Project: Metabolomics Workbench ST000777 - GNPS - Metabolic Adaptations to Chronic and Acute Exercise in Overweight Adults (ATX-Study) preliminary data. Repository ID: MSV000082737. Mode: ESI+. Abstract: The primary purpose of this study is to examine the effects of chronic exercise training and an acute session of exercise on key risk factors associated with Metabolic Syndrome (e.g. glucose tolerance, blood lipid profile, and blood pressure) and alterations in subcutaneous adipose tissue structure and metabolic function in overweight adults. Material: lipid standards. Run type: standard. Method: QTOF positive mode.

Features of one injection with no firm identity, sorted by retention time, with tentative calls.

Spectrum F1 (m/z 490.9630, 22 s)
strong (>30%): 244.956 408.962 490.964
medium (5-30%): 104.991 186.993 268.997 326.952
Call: Probably not a sample metabolite as such: salt cluster ion, C10H15O10ClNa7+. Estimated probability 0.64.

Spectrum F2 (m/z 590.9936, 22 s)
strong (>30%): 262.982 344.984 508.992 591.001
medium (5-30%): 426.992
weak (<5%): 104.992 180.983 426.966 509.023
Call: Reads as inorganic or metal-containing ion. Estimated probability 0.80.

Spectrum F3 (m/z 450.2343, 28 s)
strong (>30%): 433.208 [C20H33O10+ loss of NH3] 450.232 [precursor]
medium (5-30%): 155.070 [C8H11O3+] 389.170
weak (<5%): 127.081 173.081 199.098 217.108 269.869
Call: [M+NH4]+ of C20H32O10, probably 1,4,7,14,17,20-hexaoxacyclohexacosane-8,13,21,26-tetrone, O=C1CCCCC(=O)OCCOCCOC(=O)CCCCC(=O)OCCOCCO1. Class: Carboxylic acids and derivatives. Estimated probability 0.73.
Ranked candidates for C20H32O10 [M+NH4]+: 1,4,7,14,17,20-hexaoxacyclohexacosane-8,13,21,26-tetrone, O=C1CCCCC(=O)OCCOCCOC(=O)CCCCC(=O)OCCOCCO1, p=73%; none of these, p=27%

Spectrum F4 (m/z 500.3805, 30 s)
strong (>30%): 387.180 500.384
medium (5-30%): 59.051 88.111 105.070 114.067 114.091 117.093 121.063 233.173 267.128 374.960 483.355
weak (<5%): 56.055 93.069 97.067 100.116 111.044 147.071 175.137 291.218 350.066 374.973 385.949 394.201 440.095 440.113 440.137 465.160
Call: Tentative composition C24H54NO9+. This scan alone may not settle the call.

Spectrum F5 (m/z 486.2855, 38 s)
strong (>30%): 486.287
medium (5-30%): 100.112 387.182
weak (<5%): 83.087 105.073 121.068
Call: Candidate ion formulas, none certain: C25H44NO6S+ (score 0.39, explains 100%). Fragments with one fitting formula: 100.112 C6H14N+, 83.087 C6H11+.

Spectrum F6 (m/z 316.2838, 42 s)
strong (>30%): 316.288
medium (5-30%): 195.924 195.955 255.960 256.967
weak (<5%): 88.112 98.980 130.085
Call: C18H38NO3+; most likely C18H37NO3 as [M+H]+. No structure assigned.

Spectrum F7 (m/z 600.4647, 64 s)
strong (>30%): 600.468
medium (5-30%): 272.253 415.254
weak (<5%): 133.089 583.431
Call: The ion is C30H66NO10+.

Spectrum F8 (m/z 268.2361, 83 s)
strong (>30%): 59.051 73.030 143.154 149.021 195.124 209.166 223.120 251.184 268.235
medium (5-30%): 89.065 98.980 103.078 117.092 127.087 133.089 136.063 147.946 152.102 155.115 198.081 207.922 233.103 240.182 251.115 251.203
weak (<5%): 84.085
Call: Fragments with one fitting formula: 143.154 C8H19N2+.

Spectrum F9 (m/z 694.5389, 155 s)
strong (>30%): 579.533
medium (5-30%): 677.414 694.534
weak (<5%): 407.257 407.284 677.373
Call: Tentative composition C37H77NO8P+. This scan alone may not settle the call.

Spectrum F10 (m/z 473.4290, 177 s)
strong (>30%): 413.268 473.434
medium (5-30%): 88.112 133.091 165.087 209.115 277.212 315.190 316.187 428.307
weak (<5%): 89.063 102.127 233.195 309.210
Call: Fragments with one fitting formula: 102.127 C6H16N+, 88.112 C5H14N+.

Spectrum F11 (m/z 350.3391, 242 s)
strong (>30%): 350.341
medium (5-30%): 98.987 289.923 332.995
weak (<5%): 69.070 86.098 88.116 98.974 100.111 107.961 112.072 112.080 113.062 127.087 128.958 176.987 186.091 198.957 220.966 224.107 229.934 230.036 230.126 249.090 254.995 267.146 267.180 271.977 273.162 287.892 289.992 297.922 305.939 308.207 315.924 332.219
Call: Fragments with one fitting formula: 100.111 C6H14N+, 86.098 C5H12N+, 69.070 C5H9+. Possible markers: 86.098 (leucine or isoleucine immonium).

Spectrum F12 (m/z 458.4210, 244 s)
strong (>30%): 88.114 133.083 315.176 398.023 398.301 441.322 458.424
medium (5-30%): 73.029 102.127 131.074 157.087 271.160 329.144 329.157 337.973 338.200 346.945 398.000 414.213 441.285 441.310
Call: Fragments with one fitting formula: 102.127 C6H16N+, 73.029 C3H5O2+.

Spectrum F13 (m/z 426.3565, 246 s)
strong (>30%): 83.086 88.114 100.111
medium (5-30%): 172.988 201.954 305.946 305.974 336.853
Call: Fragments with one fitting formula: 100.111 C6H14N+, 83.086 C6H11+.

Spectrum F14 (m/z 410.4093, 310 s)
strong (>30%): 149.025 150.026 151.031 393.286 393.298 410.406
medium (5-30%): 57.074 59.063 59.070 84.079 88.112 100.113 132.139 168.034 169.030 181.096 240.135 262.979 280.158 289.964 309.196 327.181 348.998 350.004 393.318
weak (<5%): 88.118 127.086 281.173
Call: Fragments with one fitting formula: 132.139 C7H18NO+, 100.113 C6H14N+, 88.112 C5H14N+.

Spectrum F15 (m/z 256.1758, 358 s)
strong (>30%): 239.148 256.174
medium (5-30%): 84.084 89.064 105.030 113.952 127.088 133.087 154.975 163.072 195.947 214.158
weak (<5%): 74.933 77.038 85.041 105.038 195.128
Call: Fragments with one fitting formula: 127.088 C6H11N2O+.
